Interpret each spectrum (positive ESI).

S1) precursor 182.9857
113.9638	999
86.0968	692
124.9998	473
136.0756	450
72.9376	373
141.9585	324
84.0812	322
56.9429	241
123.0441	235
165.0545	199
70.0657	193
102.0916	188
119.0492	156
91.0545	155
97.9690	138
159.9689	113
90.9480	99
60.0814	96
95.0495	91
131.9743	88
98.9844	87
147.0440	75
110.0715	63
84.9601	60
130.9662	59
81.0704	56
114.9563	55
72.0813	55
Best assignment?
Reads as iron adduct ion (FeC5H7N2O2+). Eluted at 0.8 min.

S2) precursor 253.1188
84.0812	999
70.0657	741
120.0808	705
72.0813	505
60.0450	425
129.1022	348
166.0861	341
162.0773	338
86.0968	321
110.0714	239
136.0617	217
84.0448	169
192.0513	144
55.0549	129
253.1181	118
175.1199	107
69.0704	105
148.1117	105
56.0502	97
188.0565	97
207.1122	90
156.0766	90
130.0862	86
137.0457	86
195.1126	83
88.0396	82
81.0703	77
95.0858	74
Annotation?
[M+H]+ of C12H16N2O4; probably Ser-phe, NC(CO)C(=O)NC(Cc1ccccc1)C(=O)O or a near isomer. Eluted at 0.9 min.
Peaks:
m/z 55.0549 C4H7+
m/z 56.0502 C3H6N+
m/z 60.0450 C2H6NO+
m/z 69.0704 C5H9+
m/z 70.0657 C4H8N+
m/z 72.0813 C4H10N+
m/z 81.0703 C6H9+
m/z 84.0448 C4H6NO+
m/z 84.0812 C5H10N+
m/z 86.0968 C5H12N+
m/z 88.0396 C3H6NO2+
m/z 95.0858 C7H11+
m/z 120.0808 C8H10N+
m/z 129.1022 C6H13N2O+
m/z 130.0862 C6H12NO2+
m/z 136.0617 C4H10NO4+
m/z 148.1117 C10H14N+
m/z 162.0773 C6H12NO4+ loss of C6H5N
m/z 166.0861 C9H12NO2+ loss of C3H5NO2
m/z 195.1126 C10H15N2O2+ loss of C2H2O2
m/z 207.1122 C11H15N2O2+ loss of CH2O2
m/z 253.1181 precursor
Structure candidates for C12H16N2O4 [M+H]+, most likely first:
Ser-phe, NC(CO)C(=O)NC(Cc1ccccc1)C(=O)O (74%)
none of these (26%)

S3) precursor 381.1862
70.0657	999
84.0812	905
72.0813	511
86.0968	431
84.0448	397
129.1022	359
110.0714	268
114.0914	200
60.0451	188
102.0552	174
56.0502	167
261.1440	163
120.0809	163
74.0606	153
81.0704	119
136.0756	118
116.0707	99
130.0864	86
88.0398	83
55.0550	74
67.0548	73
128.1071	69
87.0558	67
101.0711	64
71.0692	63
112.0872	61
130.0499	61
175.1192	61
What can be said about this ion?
Small ions: 130.0499 C5H8NO3+, 120.0809 C8H10N+, 116.0707 C5H10NO2+, 110.0714 C5H8N3+, 102.0552 C4H8NO2+, 101.0711 C4H9N2O+, 88.0398 C3H6NO2+, 87.0558 C3H7N2O+, 86.0968 C5H12N+, 84.0812 C5H10N+, 84.0448 C4H6NO+, 81.0704 C6H9+, 74.0606 C3H8NO+, 72.0813 C4H10N+, 70.0657 C4H8N+, 67.0548 C5H7+, 60.0451 C2H6NO+, 56.0502 C3H6N+, 55.0550 C4H7+. Formula candidates: C15H29N2O9+, score 0.30. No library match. Eluted at 0.9 min.

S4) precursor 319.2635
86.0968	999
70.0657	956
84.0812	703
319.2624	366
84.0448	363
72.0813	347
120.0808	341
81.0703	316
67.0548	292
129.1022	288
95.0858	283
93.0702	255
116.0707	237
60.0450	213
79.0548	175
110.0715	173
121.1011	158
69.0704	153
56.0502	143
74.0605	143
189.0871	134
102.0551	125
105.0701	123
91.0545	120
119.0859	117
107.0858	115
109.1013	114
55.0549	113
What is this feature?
Small ions: 121.1011 C9H13+, 119.0859 C9H11+, 116.0707 C5H10NO2+, 109.1013 C8H13+, 107.0858 C8H11+, 105.0701 C8H9+, 102.0551 C4H8NO2+, 95.0858 C7H11+, 93.0702 C7H9+, 91.0545 C7H7+, 86.0968 C5H12N+, 84.0812 C5H10N+, 84.0448 C4H6NO+, 81.0703 C6H9+, 79.0548 C6H7+, 74.0605 C3H8NO+, 72.0813 C4H10N+, 70.0657 C4H8N+, 69.0704 C5H9+, 67.0548 C5H7+, 60.0450 C2H6NO+, 56.0502 C3H6N+, 55.0549 C4H7+. Formula: undetermined. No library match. Eluted at 0.9 min.

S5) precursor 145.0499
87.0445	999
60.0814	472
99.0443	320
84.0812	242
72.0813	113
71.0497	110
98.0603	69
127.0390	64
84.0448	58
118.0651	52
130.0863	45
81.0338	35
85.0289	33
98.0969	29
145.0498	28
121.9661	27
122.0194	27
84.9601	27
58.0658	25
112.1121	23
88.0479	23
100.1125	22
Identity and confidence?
Neutral losses: CH2O2 to 99.0443, C2H2O3 to 71.0497. Small ions: 87.0445 C4H7O2+, 84.0448 C4H6NO+, 71.0497 C4H7O+. Formula: undetermined. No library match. Eluted at 0.9 min.

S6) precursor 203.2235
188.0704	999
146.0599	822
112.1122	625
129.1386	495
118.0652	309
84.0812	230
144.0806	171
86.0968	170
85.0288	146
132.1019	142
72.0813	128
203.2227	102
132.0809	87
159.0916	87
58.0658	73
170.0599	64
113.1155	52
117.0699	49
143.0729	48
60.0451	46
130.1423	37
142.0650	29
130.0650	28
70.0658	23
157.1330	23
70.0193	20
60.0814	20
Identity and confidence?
Composition C10H27N4+; not identified further. Some main peaks are unassigned, so the spectrum may be mixed. Eluted at 0.9 min.

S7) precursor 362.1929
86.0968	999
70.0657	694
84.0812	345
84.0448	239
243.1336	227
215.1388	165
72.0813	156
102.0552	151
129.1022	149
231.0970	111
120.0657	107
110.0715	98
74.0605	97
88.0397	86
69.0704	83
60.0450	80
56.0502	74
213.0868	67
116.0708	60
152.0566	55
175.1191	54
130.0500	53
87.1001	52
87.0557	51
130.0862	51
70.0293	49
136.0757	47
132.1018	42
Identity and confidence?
Likely formula C15H27N3O7 ([M+H]+, ion C15H28N3O7+). Eluted at 0.9 min.
Peaks:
m/z 56.0502 C3H6N+
m/z 60.0450 C2H6NO+
m/z 69.0704 C5H9+
m/z 70.0293 C3H4NO+
m/z 70.0657 C4H8N+
m/z 72.0813 C4H10N+
m/z 74.0605 C3H8NO+
m/z 84.0448 C4H6NO+
m/z 84.0812 C5H10N+
m/z 86.0968 C5H12N+
m/z 87.0557 C3H7N2O+
m/z 88.0397 C3H6NO2+
m/z 102.0552 C4H8NO2+
m/z 110.0715 C5H8N3+
m/z 116.0708 C5H10NO2+
m/z 120.0657 C4H10NO3+
m/z 129.1022 C6H13N2O+
m/z 130.0500 C5H8NO3+
m/z 130.0862 C6H12NO2+
m/z 132.1018 C6H14NO2+
m/z 136.0757 C8H10NO+
m/z 152.0566 C4H10NO5+
m/z 213.0868 C9H13N2O4+
m/z 215.1388 C10H19N2O3+
m/z 231.0970 C9H15N2O5+
m/z 243.1336 C11H19N2O4+

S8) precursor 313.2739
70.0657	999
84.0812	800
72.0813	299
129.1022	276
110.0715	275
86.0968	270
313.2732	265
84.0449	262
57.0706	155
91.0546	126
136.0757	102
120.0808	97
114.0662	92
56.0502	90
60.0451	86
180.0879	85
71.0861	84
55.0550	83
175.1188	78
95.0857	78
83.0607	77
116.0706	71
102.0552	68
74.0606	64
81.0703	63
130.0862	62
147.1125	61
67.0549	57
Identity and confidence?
Small ions: 102.0552 C4H8NO2+, 95.0857 C7H11+, 91.0546 C7H7+, 86.0968 C5H12N+, 84.0812 C5H10N+, 84.0449 C4H6NO+, 83.0607 C4H7N2+, 81.0703 C6H9+, 74.0606 C3H8NO+, 72.0813 C4H10N+, 71.0861 C5H11+, 70.0657 C4H8N+, 67.0549 C5H7+, 60.0451 C2H6NO+, 57.0706 C4H9+, 56.0502 C3H6N+, 55.0550 C4H7+. Formula: undetermined. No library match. Eluted at 1.0 min.

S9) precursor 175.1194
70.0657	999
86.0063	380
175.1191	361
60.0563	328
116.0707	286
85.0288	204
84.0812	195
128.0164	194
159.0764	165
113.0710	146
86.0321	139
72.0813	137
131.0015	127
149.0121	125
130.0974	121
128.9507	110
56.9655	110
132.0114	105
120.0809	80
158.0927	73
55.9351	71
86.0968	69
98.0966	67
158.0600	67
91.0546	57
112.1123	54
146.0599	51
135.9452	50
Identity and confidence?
Likely Arginine, NC(N)=NCCCC(N)C(=O)O (C6H14N4O2, [M+H]+). Likely class: Carboxylic acids and derivatives. Eluted at 1.0 min.
Peaks:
m/z 70.0657 C4H8N+
m/z 72.0813 C4H10N+
m/z 84.0812 C5H10N+ loss of CH5N3O2
m/z 85.0288 C4H5O2+ loss of C2H10N4
m/z 86.0968 C5H12N+ loss of CH3N3O2
m/z 113.0710 C5H9N2O+ loss of CH6N2O
m/z 116.0707 C5H10NO2+ loss of CH5N3
m/z 130.0974 C5H12N3O+ loss of CH3NO
m/z 158.0927 C6H12N3O2+ loss of NH3
m/z 175.1191 precursor
Structure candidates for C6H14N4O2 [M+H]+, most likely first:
Arginine, NC(N)=NCCCC(N)C(=O)O (82%)
none of these (18%)

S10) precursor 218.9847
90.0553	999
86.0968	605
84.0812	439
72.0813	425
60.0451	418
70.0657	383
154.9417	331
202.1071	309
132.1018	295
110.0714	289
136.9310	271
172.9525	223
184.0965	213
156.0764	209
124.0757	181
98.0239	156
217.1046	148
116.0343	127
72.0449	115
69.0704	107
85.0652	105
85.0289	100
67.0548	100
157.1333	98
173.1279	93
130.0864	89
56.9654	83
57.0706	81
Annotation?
Likely inorganic or metal-containing ion. A better scan would help confirm this. Eluted at 1.0 min.

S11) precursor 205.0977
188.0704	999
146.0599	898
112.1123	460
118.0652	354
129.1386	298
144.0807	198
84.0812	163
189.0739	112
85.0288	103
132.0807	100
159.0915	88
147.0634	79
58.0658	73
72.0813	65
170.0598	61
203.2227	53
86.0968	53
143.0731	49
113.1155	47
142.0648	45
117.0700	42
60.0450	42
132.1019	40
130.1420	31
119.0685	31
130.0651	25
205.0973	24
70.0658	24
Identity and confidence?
Likely Tryptophan, NC(Cc1c[nH]c2ccccc12)C(=O)O (C11H12N2O2, [M+H]+). Likely class: Indoles and derivatives. Eluted at 1.0 min.
Peaks:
m/z 58.0658 C3H8N+
m/z 60.0450 C2H6NO+
m/z 84.0812 C5H10N+
m/z 85.0288 C4H5O2+
m/z 117.0700 C9H9+ loss of C2H4N2O2
m/z 118.0652 C8H8N+ loss of C3H5NO2
m/z 132.0807 C9H10N+ loss of C2H3NO2
m/z 142.0648 C10H8N+ loss of CH5NO2
m/z 144.0807 C10H10N+ loss of CH3NO2
m/z 146.0599 C9H8NO+ loss of C2H5NO
m/z 159.0915 C10H11N2+ tryptophan immonium
m/z 170.0598 C11H8NO+ loss of H2O + NH3
m/z 188.0704 C11H10NO2+ loss of NH3
m/z 205.0973 precursor
Structure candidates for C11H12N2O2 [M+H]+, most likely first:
Tryptophan, NC(Cc1c[nH]c2ccccc12)C(=O)O (80%)
none of these (20%)

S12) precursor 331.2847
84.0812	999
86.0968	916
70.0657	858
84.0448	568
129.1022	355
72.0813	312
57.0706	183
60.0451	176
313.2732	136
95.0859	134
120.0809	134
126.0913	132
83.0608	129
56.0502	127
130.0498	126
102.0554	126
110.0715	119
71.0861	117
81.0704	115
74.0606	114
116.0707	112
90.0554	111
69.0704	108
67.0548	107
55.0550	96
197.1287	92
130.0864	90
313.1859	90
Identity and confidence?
Small ions: 130.0498 C5H8NO3+, 120.0809 C8H10N+, 116.0707 C5H10NO2+, 102.0554 C4H8NO2+, 95.0859 C7H11+, 90.0554 C3H8NO2+, 86.0968 C5H12N+, 84.0812 C5H10N+, 84.0448 C4H6NO+, 83.0608 C4H7N2+, 81.0704 C6H9+, 74.0606 C3H8NO+, 72.0813 C4H10N+, 71.0861 C5H11+, 70.0657 C4H8N+, 69.0704 C5H9+, 67.0548 C5H7+, 60.0451 C2H6NO+, 57.0706 C4H9+, 56.0502 C3H6N+, 55.0550 C4H7+. Formula candidates: C20H35N4+, score 0.32. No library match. Eluted at 1.0 min.

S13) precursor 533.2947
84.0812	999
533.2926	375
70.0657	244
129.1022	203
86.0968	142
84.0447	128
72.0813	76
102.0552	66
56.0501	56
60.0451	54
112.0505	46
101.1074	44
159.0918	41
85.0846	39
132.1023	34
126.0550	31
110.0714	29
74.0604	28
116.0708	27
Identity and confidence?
Small ions: 102.0552 C4H8NO2+, 86.0968 C5H12N+, 84.0812 C5H10N+, 84.0447 C4H6NO+, 72.0813 C4H10N+, 70.0657 C4H8N+, 60.0451 C2H6NO+, 56.0501 C3H6N+. Formula: undetermined. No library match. Eluted at 1.0 min.

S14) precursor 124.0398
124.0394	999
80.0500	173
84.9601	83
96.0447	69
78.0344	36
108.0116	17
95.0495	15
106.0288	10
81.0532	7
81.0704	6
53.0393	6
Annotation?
[M+H]+ of C6H5NO2; probably nicotinic acid, O=C(O)c1cccnc1 or a near isomer. Eluted at 1.0 min.
Peaks:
m/z 78.0344 C5H4N+ loss of CH2O2
m/z 80.0500 C5H6N+ loss of CO2
m/z 96.0447 C5H6NO+ loss of CO
m/z 106.0288 C6H4NO+ loss of H2O
m/z 124.0394 precursor
Structure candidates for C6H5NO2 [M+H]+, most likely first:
nicotinic acid, O=C(O)c1cccnc1 (46%)
none of these (54%)

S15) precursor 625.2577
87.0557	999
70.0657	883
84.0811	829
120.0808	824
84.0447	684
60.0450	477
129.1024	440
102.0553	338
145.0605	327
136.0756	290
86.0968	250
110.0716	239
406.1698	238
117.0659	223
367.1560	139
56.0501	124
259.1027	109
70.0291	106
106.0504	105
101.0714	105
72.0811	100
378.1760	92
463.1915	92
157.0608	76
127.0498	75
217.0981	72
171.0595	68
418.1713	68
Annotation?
Small ions: 157.0608 C6H9N2O3+, 145.0605 C5H9N2O3+, 127.0498 C5H7N2O2+, 120.0808 C8H10N+, 117.0659 C4H9N2O2+, 106.0504 C3H8NO3+, 102.0553 C4H8NO2+, 101.0714 C4H9N2O+, 87.0557 C3H7N2O+, 86.0968 C5H12N+, 84.0811 C5H10N+, 84.0447 C4H6NO+, 72.0811 C4H10N+, 70.0657 C4H8N+, 70.0291 C3H4NO+, 60.0450 C2H6NO+, 56.0501 C3H6N+. Formula: undetermined. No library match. Eluted at 1.0 min.

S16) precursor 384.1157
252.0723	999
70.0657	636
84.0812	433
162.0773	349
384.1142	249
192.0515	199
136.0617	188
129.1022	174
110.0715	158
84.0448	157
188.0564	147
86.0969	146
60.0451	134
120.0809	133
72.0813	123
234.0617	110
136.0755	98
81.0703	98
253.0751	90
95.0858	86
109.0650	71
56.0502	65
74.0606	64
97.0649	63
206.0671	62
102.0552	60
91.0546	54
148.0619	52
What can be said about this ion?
Likely S-N6-succinyladenosine, O=C(O)CC(Nc1ncnc2c1ncn2C1OC(CO)C(O)C1O)C(=O)O (C14H17N5O8, [M+H]+). Eluted at 1.0 min.
Peaks:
m/z 56.0502 C3H6N+
m/z 60.0451 C2H6NO+
m/z 70.0657 C4H8N+
m/z 72.0813 C4H10N+
m/z 74.0606 C3H8NO+
m/z 81.0703 C6H9+
m/z 84.0448 C4H6NO+
m/z 84.0812 C5H10N+
m/z 86.0969 C5H12N+
m/z 91.0546 C7H7+
m/z 95.0858 C7H11+
m/z 97.0649 C6H9O+
m/z 102.0552 C4H8NO2+
m/z 109.0650 C7H9O+
m/z 110.0715 C5H8N3+
m/z 120.0809 C8H10N+
m/z 129.1022 C6H13N2O+
m/z 136.0755 C8H10NO+
m/z 148.0619 C6H6N5+
m/z 384.1142 precursor
Structure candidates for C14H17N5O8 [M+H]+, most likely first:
S-N6-succinyladenosine, O=C(O)CC(Nc1ncnc2c1ncn2C1OC(CO)C(O)C1O)C(=O)O (86%)
none of these (14%)

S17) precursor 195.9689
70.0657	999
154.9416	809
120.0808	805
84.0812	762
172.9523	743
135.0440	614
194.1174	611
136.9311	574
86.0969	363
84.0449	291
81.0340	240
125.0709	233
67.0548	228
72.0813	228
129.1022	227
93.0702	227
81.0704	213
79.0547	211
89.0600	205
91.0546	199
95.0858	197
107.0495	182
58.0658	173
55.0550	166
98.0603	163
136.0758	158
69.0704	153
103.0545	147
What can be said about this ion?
Formula: undetermined. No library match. Eluted at 1.0 min.

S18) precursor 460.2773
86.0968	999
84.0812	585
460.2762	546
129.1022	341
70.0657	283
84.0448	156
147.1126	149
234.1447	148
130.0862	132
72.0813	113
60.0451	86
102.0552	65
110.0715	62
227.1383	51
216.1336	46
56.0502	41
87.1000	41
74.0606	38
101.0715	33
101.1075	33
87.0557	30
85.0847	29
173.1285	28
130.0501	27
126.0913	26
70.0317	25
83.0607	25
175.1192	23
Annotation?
Small ions: 147.1126 C6H15N2O2+, 102.0552 C4H8NO2+, 86.0968 C5H12N+, 84.0812 C5H10N+, 84.0448 C4H6NO+, 72.0813 C4H10N+, 70.0657 C4H8N+, 60.0451 C2H6NO+. Formula: undetermined. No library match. Eluted at 1.1 min.

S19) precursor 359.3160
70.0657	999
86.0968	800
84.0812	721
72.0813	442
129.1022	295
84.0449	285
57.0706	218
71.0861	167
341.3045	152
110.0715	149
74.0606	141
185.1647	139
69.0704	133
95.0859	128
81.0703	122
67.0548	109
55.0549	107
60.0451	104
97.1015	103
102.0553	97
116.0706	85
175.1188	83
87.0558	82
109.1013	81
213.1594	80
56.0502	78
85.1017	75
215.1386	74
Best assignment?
Small ions: 116.0706 C5H10NO2+, 109.1013 C8H13+, 102.0553 C4H8NO2+, 97.1015 C7H13+, 95.0859 C7H11+, 87.0558 C3H7N2O+, 86.0968 C5H12N+, 85.1017 C6H13+, 84.0812 C5H10N+, 84.0449 C4H6NO+, 81.0703 C6H9+, 74.0606 C3H8NO+, 72.0813 C4H10N+, 71.0861 C5H11+, 70.0657 C4H8N+, 69.0704 C5H9+, 67.0548 C5H7+, 60.0451 C2H6NO+, 57.0706 C4H9+, 56.0502 C3H6N+, 55.0549 C4H7+. Formula: undetermined. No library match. Eluted at 1.1 min.

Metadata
Source: Mus musculus
Mass spectrometer: Q Exactive Plus
Preparation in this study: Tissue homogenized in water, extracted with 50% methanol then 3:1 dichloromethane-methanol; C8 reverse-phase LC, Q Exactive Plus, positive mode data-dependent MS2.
Time: 10 days of treatment
Intestine segment position: A
Treatment: carnitine
Material: large intestine tissue
Health: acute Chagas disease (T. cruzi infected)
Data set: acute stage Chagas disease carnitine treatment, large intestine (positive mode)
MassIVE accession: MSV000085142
